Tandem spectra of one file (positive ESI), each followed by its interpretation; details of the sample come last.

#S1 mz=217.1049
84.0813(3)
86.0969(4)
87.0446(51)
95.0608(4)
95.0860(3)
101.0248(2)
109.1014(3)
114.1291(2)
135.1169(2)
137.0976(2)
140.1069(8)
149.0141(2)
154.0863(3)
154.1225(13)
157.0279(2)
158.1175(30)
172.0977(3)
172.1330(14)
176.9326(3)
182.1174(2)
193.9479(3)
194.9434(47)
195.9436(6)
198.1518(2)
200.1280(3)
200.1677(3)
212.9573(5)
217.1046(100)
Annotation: Reads as inorganic or metal-containing ion. A better scan would help confirm this. Retention time: 1.2 min.

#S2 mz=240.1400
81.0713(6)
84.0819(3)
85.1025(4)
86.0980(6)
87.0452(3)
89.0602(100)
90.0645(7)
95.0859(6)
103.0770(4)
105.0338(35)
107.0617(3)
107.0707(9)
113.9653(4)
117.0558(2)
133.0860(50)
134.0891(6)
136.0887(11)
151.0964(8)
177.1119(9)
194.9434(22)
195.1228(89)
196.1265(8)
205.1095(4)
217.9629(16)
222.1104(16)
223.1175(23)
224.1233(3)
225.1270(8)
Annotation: By mass alone: 107.0707 C4H11O3+, 95.0859 C7H11+, 89.0602 C4H9O2+. Commonly read as 89.0602 (polyethylene glycol unit), though other structures fit. No formula scored well. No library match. Retention time: 1.2 min.

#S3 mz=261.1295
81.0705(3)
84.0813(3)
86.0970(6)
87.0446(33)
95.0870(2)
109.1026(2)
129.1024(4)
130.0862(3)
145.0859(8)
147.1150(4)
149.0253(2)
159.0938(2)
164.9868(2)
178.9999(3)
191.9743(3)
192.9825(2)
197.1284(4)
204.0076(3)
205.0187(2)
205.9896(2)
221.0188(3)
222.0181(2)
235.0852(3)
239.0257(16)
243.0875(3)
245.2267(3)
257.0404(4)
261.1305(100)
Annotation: By mass alone: 81.0705 C6H9+. No formula scored well. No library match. Retention time: 1.3 min.

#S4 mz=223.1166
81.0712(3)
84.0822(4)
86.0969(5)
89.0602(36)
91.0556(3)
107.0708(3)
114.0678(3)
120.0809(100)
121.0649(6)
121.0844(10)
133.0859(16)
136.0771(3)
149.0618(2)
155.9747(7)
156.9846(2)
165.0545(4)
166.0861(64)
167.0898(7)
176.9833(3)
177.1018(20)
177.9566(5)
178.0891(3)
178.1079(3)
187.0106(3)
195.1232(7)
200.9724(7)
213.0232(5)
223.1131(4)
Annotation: Ion C12H16NO3+, likely [M+H]+ of C12H15NO3; structure open. The selected precursor is its M+1 isotope peak. Retention time: 1.0 min.

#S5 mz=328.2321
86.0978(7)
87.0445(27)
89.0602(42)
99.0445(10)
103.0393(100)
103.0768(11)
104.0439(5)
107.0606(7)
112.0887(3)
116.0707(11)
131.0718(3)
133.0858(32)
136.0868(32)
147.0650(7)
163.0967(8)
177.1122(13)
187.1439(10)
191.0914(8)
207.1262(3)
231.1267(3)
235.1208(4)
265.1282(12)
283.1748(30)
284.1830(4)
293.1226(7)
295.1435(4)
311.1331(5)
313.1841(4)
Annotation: Ion C14H34NO7+, likely [M+NH4]+ of C14H30O7; structure open. A better scan would help confirm this. Retention time: 1.4 min.
Peak assignments: 283.1748 C12H27O7+ (loss of C2H7N); 177.1122 C8H17O4+ (loss of C6H17NO3); 163.0967 C7H15O4+ (loss of C7H19NO3); 147.0650 C6H11O4+ (loss of C8H23NO3); 103.0393 C4H7O3+; 99.0445 C5H7O2+; 89.0602 C4H9O2+; 87.0445 C4H7O2+
Chance of each structure for C14H30O7 [M+NH4]+: 0.22 CCOCCOCCOCCOCCOCCOCCO; 0.78 something else

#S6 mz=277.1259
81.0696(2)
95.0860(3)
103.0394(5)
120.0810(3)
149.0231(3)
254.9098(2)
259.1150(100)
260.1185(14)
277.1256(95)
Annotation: Ion C10H22NaO7+, likely [M+Na]+ of C10H22O7; structure open. Retention time: 1.2 min.
Peak assignments: 277.1256 C10H22NaO7+ (precursor); 259.1150 C10H20NaO6+ (loss of H2O); 103.0394 C4H7O3+ (loss of C6H15NaO4)
Chance of each structure for C10H22O7 [M+Na]+: 0.10 Dipentaerythritol, OCC(CO)(CO)COCC(CO)(CO)CO; 0.90 something else

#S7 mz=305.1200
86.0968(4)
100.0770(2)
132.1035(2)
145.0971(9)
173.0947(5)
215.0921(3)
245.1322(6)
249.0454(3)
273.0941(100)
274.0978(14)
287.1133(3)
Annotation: Ion C11H22NaO8+, likely [M+Na]+ of C11H22O8; structure open. Retention time: 1.1 min.
Peak assignments: 273.0941 C10H18NaO7+ (loss of CH4O)

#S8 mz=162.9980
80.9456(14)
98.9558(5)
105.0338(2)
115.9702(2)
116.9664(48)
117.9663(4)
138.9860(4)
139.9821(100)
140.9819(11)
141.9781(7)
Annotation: Reads as inorganic or metal-containing ion. Retention time: 1.0 min.

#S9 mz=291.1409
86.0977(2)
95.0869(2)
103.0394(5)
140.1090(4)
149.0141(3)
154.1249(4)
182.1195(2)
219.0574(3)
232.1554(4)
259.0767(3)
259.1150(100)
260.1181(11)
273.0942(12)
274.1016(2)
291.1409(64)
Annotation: Best ion formula, uncertain: C11H24NaO7+. This ion alone may not settle the call. Retention time: 1.4 min.
Peak assignments: 291.1409 C11H24NaO7+ (precursor); 259.1150 C10H20NaO6+ (loss of CH4O); 103.0394 C4H7O3+ (loss of C7H17NaO4)

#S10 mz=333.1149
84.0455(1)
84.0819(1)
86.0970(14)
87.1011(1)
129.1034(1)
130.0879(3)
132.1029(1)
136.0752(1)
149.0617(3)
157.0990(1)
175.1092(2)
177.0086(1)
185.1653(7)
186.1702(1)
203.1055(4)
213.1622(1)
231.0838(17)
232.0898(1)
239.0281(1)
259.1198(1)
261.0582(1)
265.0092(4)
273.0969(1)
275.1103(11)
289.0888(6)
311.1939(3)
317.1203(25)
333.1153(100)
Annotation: Reads as metal adduct ion. Retention time: 1.0 min.

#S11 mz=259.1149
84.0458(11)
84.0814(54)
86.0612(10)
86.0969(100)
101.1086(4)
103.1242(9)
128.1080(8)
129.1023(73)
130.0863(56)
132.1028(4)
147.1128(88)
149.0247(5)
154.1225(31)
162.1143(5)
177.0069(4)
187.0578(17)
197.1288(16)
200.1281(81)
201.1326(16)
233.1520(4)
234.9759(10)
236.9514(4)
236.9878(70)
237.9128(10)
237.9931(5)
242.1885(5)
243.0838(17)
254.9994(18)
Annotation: By mass alone: 147.1128 C6H15N2O2+. No formula scored well. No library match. Retention time: 1.3 min.

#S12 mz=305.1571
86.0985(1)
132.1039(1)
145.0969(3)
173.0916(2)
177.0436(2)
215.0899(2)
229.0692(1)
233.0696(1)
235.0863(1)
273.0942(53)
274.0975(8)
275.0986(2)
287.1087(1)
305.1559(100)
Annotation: Best ion formula, uncertain: C12H26NaO7+. Retention time: 1.1 min.

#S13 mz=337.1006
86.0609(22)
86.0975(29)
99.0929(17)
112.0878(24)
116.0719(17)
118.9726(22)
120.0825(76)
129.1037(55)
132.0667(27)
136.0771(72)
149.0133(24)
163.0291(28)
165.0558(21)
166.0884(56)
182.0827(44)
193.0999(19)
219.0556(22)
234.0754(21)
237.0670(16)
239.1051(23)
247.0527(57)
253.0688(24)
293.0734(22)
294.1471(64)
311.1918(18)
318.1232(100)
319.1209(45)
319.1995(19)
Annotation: By mass alone: 86.0609 C4H8NO+. No formula scored well. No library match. Retention time: 1.4 min.

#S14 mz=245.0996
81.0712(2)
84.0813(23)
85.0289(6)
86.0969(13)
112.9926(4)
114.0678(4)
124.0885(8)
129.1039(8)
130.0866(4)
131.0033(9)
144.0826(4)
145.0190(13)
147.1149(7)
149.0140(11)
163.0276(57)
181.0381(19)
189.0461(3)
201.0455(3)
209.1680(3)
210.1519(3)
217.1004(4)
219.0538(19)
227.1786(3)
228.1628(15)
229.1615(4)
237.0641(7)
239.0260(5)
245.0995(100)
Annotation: By mass alone: 86.0969 C5H12N+, 84.0813 C5H10N+. Commonly read as 86.0969 (leucine or isoleucine immonium), 84.0813 (lysine or pipecolate immonium), though other structures fit. No formula scored well. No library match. Retention time: 1.4 min.

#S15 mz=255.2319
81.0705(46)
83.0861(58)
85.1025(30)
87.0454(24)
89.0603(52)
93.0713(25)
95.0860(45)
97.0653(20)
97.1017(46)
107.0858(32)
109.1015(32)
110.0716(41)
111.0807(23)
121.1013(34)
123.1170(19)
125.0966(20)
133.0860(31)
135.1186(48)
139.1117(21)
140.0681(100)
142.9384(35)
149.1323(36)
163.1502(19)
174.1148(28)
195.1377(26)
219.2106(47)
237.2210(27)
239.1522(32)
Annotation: Ion formula C16H31O2+; adduct and structure open. Retention time: 1.2 min.

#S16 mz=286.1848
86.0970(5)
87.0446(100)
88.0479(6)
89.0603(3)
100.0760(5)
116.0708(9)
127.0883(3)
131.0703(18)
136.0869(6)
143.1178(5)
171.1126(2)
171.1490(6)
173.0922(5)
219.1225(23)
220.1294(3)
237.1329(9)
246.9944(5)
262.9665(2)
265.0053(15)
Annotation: Best ion formula, uncertain: C11H28NO7+. Retention time: 1.0 min.
Peak assignments: 237.1329 C10H21O6+ (loss of CH7NO); 219.1225 C10H19O5+ (loss of CH9NO2); 131.0703 C6H11O3+ (loss of C5H17NO4); 87.0446 C4H7O2+ (loss of C7H21NO5)
Chance of each structure for C11H24O7 [M+NH4]+: 0.14 COC(O)COCCOCCOCCOCCO; 0.86 something else

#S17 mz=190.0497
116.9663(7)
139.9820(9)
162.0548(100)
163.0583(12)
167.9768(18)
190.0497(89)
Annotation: [M+H]+ of C10H7NO3, probably Kynurenic acid, O=C(O)c1cc(=O)c2ccccc2[nH]1. Likely class: Quinolines and derivatives. Retention time: 1.4 min.
Peak assignments: 190.0497 C10H8NO3+ (precursor); 162.0548 C9H8NO2+ (loss of CO)
Chance of each structure for C10H7NO3 [M+H]+: 0.77 Kynurenic acid, O=C(O)c1cc(=O)c2ccccc2[nH]1; 0.23 something else

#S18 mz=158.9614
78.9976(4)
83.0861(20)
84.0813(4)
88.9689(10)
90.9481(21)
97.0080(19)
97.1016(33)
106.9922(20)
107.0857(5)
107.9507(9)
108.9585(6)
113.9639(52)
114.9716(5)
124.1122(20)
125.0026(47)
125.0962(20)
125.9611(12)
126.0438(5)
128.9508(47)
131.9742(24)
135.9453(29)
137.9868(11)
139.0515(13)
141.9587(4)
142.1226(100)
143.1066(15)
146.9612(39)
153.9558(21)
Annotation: Reads as inorganic or metal-containing ion. A better scan would help confirm this. Retention time: 1.3 min.

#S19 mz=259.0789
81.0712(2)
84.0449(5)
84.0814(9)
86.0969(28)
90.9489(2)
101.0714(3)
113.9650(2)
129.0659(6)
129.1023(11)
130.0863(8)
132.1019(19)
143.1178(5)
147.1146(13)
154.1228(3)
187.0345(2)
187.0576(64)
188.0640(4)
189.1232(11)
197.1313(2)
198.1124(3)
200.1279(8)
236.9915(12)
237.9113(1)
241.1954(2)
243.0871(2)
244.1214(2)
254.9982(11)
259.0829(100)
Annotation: By mass alone: 129.0659 C5H9N2O2+, 84.0814 C5H10N+, 84.0449 C4H6NO+. No formula scored well. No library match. Retention time: 1.1 min.

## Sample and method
Organism: Homo sapiens
Mass spectrometer: Q Exactive
Preparation in this study: Dry skin swabs extracted and analysed by LC-MS on a Q Exactive; injection and extraction blanks included.
Material: skin swab, left hip (dry swab)
Time: 12 days since placement
Clinical group: post rupture
Study: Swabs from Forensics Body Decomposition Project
